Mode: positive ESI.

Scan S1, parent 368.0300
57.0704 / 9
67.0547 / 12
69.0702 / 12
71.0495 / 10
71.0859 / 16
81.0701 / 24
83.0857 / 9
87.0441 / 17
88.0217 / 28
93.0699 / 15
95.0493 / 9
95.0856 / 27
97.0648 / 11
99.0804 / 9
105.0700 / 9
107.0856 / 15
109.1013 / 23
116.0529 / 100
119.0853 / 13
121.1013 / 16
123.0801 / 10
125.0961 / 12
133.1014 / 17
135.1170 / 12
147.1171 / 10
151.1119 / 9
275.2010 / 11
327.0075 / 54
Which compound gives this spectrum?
Low-mass fragments fit 147.1171 C11H15+, 135.1170 C10H15+, 119.0853 C9H11+, 109.1013 C8H13+, 107.0856 C8H11+, 105.0700 C8H9+, 95.0856 C7H11+, 93.0699 C7H9+, 87.0441 C4H7O2+, 83.0857 C6H11+, 81.0701 C6H9+, 71.0859 C5H11+, 71.0495 C4H7O+, 69.0702 C5H9+, 67.0547 C5H7+, 57.0704 C4H9+. Retention 299 s.

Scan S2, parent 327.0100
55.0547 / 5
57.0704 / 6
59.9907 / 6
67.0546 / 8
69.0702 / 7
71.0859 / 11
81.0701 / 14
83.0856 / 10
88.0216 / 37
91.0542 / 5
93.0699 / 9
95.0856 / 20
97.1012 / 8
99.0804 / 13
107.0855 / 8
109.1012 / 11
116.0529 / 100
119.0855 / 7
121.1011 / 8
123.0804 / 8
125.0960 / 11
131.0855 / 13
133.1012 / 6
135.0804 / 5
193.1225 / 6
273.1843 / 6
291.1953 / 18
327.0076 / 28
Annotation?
Best ion formula, uncertain: C9H19Cl3O4P+. This spectrum alone may not be enough to confirm it. Some main peaks are unassigned, so the spectrum may be mixed. Retention 299 s.

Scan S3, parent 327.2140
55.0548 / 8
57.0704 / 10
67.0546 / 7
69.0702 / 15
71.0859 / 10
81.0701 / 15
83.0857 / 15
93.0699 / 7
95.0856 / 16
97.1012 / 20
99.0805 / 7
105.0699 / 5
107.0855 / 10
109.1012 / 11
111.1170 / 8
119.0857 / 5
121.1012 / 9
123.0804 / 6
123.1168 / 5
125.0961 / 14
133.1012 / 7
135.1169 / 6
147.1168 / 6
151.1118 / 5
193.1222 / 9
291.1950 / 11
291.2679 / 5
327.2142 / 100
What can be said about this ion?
Best ion formula, uncertain: C16H32NaO5+. Retention 304 s.
Peak assignments: 55.0548 = C4H7+; 57.0704 = C4H9+; 67.0546 = C5H7+; 69.0702 = C5H9+; 71.0859 = C5H11+; 81.0701 = C6H9+; 83.0857 = C6H11+; 93.0699 = C7H9+; 95.0856 = C7H11+; 97.1012 = C7H13+; 99.0805 = C6H11O+; 105.0699 = C8H9+; 107.0855 = C8H11+; 109.1012 = C8H13+; 111.1170 = C8H15+; 119.0857 = C9H11+; 123.1168 = C9H15+; 135.1169 = C10H15+; 147.1168 = C11H15+; 151.1118 = C10H15O+; 327.2142 = precursor

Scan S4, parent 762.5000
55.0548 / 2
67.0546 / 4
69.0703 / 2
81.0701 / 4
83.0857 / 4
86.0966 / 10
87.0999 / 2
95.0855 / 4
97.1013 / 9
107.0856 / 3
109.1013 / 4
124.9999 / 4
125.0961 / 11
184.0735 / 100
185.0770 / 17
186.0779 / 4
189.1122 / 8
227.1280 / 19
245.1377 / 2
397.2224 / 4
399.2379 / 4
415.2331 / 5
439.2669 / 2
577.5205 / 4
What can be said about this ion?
Low-mass fragments fit 97.1013 C7H13+, 86.0966 C5H12N+. Retention 302 s.

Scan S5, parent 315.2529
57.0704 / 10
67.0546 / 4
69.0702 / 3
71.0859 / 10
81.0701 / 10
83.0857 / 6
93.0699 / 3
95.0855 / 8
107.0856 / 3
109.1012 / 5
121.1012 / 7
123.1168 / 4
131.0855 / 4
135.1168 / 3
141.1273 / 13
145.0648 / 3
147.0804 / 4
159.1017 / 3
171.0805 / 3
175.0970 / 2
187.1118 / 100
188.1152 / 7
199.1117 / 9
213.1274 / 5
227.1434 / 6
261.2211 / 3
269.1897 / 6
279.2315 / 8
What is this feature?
C18H35O4+; most likely C18H34O4 as [M+H]+. No structure assigned. Some main peaks are unassigned, so the spectrum may be mixed. Retention 305 s.

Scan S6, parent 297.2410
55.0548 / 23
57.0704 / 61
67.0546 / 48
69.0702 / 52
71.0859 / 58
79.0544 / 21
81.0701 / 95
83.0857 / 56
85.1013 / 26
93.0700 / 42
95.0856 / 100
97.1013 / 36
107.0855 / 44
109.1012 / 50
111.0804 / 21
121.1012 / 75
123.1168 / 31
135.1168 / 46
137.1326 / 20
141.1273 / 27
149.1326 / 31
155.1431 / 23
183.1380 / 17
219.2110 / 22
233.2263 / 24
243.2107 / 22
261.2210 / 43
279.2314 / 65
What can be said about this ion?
Ion formula C18H33O3+; adduct and structure open. A better scan would help confirm this. Retention 306 s.
Peak assignments: 55.0548 = C4H7+; 57.0704 = C4H9+; 67.0546 = C5H7+; 69.0702 = C5H9+; 71.0859 = C5H11+; 79.0544 = C6H7+; 81.0701 = C6H9+; 83.0857 = C6H11+; 85.1013 = C6H13+; 93.0700 = C7H9+; 95.0856 = C7H11+; 97.1013 = C7H13+; 107.0855 = C8H11+; 109.1012 = C8H13+; 111.0804 = C7H11O+; 123.1168 = C9H15+; 135.1168 = C10H15+; 137.1326 = C10H17+; 141.1273 = C9H17O+; 149.1326 = C11H17+; 155.1431 = C10H19O+; 183.1380 = C11H19O2+; 219.2110 = C16H27+ (loss of C2H6O3); 233.2263 = C17H29+ (loss of CH2O2 + H2O); 243.2107 = C18H27+ (loss of 3 H2O); 261.2210 = C18H29O+ (loss of 2 H2O); 279.2314 = C18H31O2+ (loss of H2O)

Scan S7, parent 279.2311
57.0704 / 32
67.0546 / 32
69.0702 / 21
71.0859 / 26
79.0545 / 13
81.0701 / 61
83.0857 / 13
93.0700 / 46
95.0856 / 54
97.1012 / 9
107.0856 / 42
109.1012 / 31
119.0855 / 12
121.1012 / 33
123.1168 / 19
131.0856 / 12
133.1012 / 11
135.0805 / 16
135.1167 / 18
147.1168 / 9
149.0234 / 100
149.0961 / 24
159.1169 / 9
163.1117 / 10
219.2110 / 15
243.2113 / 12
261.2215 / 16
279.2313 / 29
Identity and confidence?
Ion formula C18H31O2+; adduct and structure open. Likely class: Fatty Acyls. Retention 306 s.
Peak assignments: 57.0704 = C4H9+; 67.0546 = C5H7+; 69.0702 = C5H9+; 71.0859 = C5H11+; 79.0545 = C6H7+; 81.0701 = C6H9+; 83.0857 = C6H11+; 93.0700 = C7H9+; 95.0856 = C7H11+; 97.1012 = C7H13+; 107.0856 = C8H11+; 109.1012 = C8H13+; 119.0855 = C9H11+; 123.1168 = C9H15+; 131.0856 = C10H11+; 135.0805 = C9H11O+; 135.1167 = C10H15+; 147.1168 = C11H15+; 149.0961 = C10H13O+; 163.1117 = C11H15O+; 219.2110 = C16H27+ (loss of C2H4O2); 243.2113 = C18H27+ (loss of 2 H2O); 261.2215 = C18H29O+ (loss of H2O); 279.2313 = precursor

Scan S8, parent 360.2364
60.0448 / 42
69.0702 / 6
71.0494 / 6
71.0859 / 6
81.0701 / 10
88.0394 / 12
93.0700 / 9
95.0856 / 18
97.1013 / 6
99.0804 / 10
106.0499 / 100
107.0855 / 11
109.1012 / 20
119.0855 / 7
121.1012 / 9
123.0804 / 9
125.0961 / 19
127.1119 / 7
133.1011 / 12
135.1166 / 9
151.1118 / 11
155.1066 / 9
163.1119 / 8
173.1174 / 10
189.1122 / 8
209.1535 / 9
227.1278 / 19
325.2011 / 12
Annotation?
Best ion formula, uncertain: C18H34NO6+. Retention 299 s.
Peak assignments: 60.0448 = C2H6NO+; 69.0702 = C5H9+; 71.0494 = C4H7O+; 71.0859 = C5H11+; 81.0701 = C6H9+; 88.0394 = C3H6NO2+; 93.0700 = C7H9+; 95.0856 = C7H11+; 97.1013 = C7H13+; 99.0804 = C6H11O+; 106.0499 = C3H8NO3+; 107.0855 = C8H11+; 109.1012 = C8H13+; 119.0855 = C9H11+; 127.1119 = C8H15O+; 135.1166 = C10H15+; 151.1118 = C10H15O+; 155.1066 = C9H15O2+; 163.1119 = C11H15O+; 173.1174 = C9H17O3+; 189.1122 = C9H17O4+; 209.1535 = C13H21O2+; 227.1278 = C12H19O4+; 325.2011 = C18H29O5+ (loss of H2O + NH3)

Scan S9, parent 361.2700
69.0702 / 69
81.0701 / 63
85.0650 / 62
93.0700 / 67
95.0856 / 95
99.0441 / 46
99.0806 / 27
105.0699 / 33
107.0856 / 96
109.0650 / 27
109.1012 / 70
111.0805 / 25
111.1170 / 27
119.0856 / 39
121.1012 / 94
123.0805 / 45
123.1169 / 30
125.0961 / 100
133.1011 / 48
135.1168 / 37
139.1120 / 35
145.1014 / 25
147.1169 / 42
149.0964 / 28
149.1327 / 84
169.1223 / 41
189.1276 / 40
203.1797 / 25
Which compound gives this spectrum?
Low-mass fragments fit 149.1327 C11H17+, 147.1169 C11H15+, 145.1014 C11H13+, 135.1168 C10H15+, 123.1169 C9H15+, 119.0856 C9H11+, 111.1170 C8H15+, 109.1012 C8H13+, 107.0856 C8H11+, 105.0699 C8H9+, 95.0856 C7H11+, 93.0700 C7H9+, 81.0701 C6H9+, 69.0702 C5H9+. Formula candidates: C18H37N2O5+ (100% of fragment height). Retention 304 s.

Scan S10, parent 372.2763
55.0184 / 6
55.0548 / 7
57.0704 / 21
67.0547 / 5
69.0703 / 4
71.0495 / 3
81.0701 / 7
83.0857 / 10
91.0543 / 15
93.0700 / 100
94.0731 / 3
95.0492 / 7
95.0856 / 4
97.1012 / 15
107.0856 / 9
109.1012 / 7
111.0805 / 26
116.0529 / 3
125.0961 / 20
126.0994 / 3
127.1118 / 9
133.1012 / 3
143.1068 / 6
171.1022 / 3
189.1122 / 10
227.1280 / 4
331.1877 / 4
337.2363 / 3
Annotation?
C20H38NO5+; most likely C20H34O5 as [M+NH4]+. No structure assigned. Retention 298 s.
Peak assignments: 55.0184 = C3H3O+; 55.0548 = C4H7+; 57.0704 = C4H9+; 67.0547 = C5H7+; 69.0703 = C5H9+; 81.0701 = C6H9+; 83.0857 = C6H11+; 91.0543 = C7H7+; 93.0700 = C7H9+; 95.0492 = C6H7O+; 95.0856 = C7H11+; 97.1012 = C7H13+; 107.0856 = C8H11+; 109.1012 = C8H13+; 111.0805 = C7H11O+; 127.1118 = C8H15O+; 143.1068 = C8H15O2+; 189.1122 = C9H17O4+; 227.1280 = C12H19O4+

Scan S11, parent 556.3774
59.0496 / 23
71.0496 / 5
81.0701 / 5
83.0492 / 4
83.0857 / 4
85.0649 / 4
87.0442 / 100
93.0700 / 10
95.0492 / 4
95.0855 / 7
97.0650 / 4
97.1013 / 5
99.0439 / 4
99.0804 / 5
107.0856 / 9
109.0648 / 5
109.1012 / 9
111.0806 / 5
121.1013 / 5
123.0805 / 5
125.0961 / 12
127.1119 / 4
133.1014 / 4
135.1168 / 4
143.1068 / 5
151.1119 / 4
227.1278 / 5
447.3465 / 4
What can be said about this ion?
Low-mass fragments fit 109.1012 C8H13+, 107.0856 C8H11+, 97.1013 C7H13+, 95.0855 C7H11+, 93.0700 C7H9+, 87.0442 C4H7O2+, 81.0701 C6H9+, 71.0496 C4H7O+, 59.0496 C3H7O+. Formula candidates: C30H55NO6P+ (100% of fragment height); C37H50NO3+ (96% of fragment height). Retention 305 s.

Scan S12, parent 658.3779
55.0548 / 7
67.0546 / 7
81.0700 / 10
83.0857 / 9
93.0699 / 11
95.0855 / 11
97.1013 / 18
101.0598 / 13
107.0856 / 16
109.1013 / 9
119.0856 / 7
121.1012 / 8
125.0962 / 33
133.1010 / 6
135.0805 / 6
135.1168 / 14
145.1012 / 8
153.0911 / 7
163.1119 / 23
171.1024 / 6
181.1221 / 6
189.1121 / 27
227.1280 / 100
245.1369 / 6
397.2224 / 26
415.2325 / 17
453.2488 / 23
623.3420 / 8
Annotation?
Low-mass fragments fit 171.1024 C9H15O3+, 145.1012 C11H13+, 135.1168 C10H15+, 119.0856 C9H11+, 109.1013 C8H13+, 107.0856 C8H11+, 97.1013 C7H13+, 95.0855 C7H11+, 93.0699 C7H9+, 83.0857 C6H11+, 81.0700 C6H9+, 67.0546 C5H7+, 55.0548 C4H7+. Formula candidates: C33H56NO12+ (100% of fragment height). Retention 303 s.

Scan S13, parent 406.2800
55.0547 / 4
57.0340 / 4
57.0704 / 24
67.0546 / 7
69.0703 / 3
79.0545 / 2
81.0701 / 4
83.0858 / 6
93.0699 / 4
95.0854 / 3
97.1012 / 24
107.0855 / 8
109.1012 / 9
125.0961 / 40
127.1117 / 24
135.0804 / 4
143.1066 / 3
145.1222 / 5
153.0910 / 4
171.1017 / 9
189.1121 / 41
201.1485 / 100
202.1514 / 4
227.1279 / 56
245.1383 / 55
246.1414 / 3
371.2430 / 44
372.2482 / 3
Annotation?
Best ion formula, uncertain: C20H40NO7+. Retention 300 s.
Peak assignments: 55.0547 = C4H7+; 57.0340 = C3H5O+; 57.0704 = C4H9+; 67.0546 = C5H7+; 81.0701 = C6H9+; 83.0858 = C6H11+; 93.0699 = C7H9+; 97.1012 = C7H13+; 107.0855 = C8H11+; 109.1012 = C8H13+; 127.1117 = C8H15O+; 135.0804 = C9H11O+; 145.1222 = C8H17O2+; 171.1017 = C9H15O3+; 189.1121 = C9H17O4+; 201.1485 = C11H21O3+; 245.1383 = C12H21O5+; 371.2430 = C20H35O6+ (loss of H2O + NH3)

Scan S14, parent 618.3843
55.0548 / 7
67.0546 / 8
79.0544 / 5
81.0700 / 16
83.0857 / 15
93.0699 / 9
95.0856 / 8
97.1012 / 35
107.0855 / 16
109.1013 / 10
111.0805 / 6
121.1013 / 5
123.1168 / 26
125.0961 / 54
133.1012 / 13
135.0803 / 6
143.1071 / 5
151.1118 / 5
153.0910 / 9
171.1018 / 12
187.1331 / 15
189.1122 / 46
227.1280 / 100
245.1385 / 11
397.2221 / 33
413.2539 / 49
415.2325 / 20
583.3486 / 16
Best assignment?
Best ion formula, uncertain: C31H56NO11+. Retention 303 s.
Peak assignments: 55.0548 = C4H7+; 67.0546 = C5H7+; 79.0544 = C6H7+; 81.0700 = C6H9+; 83.0857 = C6H11+; 93.0699 = C7H9+; 95.0856 = C7H11+; 97.1012 = C7H13+; 107.0855 = C8H11+; 109.1013 = C8H13+; 111.0805 = C7H11O+; 123.1168 = C9H15+; 135.0803 = C9H11O+; 143.1071 = C8H15O2+; 151.1118 = C10H15O+; 153.0910 = C9H13O2+; 171.1018 = C9H15O3+; 187.1331 = C10H19O3+; 189.1122 = C9H17O4+; 227.1280 = C12H19O4+; 245.1385 = C12H21O5+; 397.2221 = C21H33O7+; 413.2539 = C22H37O7+; 415.2325 = C21H35O8+; 583.3486 = C31H51O10+ (loss of H2O + NH3)

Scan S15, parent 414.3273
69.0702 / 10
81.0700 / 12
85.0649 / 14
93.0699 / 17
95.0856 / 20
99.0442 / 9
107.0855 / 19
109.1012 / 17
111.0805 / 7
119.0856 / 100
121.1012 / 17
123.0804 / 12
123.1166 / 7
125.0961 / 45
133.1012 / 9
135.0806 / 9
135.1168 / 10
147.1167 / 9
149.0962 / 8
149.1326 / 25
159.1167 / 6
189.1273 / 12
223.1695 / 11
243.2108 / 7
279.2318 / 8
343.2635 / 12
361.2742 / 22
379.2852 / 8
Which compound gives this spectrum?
Low-mass fragments fit 159.1167 C12H15+, 149.1326 C11H17+, 147.1167 C11H15+, 135.1168 C10H15+, 123.1166 C9H15+, 119.0856 C9H11+, 109.1012 C8H13+, 107.0855 C8H11+, 95.0856 C7H11+, 93.0699 C7H9+, 81.0700 C6H9+, 69.0702 C5H9+. Retention 298 s.

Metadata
Species: Homo sapiens
Acquired on: Q Exactive
Preparation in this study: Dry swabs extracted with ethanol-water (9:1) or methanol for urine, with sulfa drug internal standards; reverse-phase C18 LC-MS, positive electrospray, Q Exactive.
Extract: ethanol-water (9:1)
Material: arm skin
Method: C18 positive ESI, Q Exactive
Clinical group: healthy
Project: Amerindians UrbanizationGradient
